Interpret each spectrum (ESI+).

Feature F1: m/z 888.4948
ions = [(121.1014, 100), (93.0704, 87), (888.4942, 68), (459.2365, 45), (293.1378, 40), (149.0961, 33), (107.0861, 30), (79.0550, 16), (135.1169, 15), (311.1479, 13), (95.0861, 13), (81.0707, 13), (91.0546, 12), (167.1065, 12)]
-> Tentative composition C44H74NO17+. RT 3.1 min.

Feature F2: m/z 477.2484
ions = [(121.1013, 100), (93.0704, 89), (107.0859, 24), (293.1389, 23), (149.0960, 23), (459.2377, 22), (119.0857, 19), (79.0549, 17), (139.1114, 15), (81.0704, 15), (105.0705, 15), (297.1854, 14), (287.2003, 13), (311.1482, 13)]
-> Tentatively Cuniloside, CC(C)(O)C1CC=C(C(=O)OCC2OC(OC(=O)C3=CCC(C(C)(C)O)CC3)C(O)C(O)C2O)CC1 or a related isomer (C26H40O10, [M+H-2H2O]+). RT 3.1 min.

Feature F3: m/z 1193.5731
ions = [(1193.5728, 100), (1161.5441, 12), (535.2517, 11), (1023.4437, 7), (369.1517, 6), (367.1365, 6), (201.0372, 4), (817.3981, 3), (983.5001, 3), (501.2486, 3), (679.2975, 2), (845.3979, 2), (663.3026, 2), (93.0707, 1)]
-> C58H90NaO24+; most likely C58H90O24 as [M+Na]+. No structure assigned. Another ion of the same compound would help confirm this. RT 3.2 min.

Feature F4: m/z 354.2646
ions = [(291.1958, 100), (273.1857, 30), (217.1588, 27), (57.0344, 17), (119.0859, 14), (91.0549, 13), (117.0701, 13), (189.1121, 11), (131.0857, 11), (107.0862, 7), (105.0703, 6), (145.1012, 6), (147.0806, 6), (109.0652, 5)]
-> C20H36NO4+; most likely C20H32O4 as [M+NH4]+. No structure assigned. RT 3.2 min.

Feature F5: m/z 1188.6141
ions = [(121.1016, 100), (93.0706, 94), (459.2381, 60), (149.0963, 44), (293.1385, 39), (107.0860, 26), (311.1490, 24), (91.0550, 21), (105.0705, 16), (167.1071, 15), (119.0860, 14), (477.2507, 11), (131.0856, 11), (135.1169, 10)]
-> C58H94NO24+; most likely C58H90O24 as [M+NH4]+. No structure assigned. RT 3.3 min.

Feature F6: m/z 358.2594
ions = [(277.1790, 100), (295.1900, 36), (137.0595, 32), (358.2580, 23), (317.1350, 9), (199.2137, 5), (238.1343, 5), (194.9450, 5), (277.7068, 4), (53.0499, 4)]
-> Tentatively COC(=O)CCCCCCCCCCC1(OC)OC(=O)C(C)=C1C or a related isomer (C19H32O5, [M+NH4]+). RT 3.3 min.
Possible structures for C19H32O5 [M+NH4]+ (probability): 0.58 COC(=O)CCCCCCCCCCC1(OC)OC(=O)C(C)=C1C | 0.04 COC1(OC)CC(=O)C(CCCCCCCCCCO)=C(C)C1=O | 0.38 not listed

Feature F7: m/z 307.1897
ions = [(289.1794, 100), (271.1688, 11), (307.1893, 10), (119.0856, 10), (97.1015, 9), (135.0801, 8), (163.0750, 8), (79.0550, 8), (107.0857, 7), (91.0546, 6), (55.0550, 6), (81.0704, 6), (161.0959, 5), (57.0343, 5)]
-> A weak lead: FA 18:5;O2, C18H26O4, [M+H]+. RT 3.3 min.

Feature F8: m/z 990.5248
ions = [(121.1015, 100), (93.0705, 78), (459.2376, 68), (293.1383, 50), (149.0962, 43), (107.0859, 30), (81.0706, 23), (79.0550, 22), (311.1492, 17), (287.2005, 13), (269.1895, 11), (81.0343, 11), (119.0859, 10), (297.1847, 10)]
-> Tentative composition C48H80NO20+. RT 3.4 min.

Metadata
Source: Ichnocarpus frutescens
Instrument: Q Exactive
This injection: extract: ethyl acetate (100%); material: leaves; method: Q Exactive, reverse phase C18, ESI positive
Study: sdiv ecometabolomics toydataset
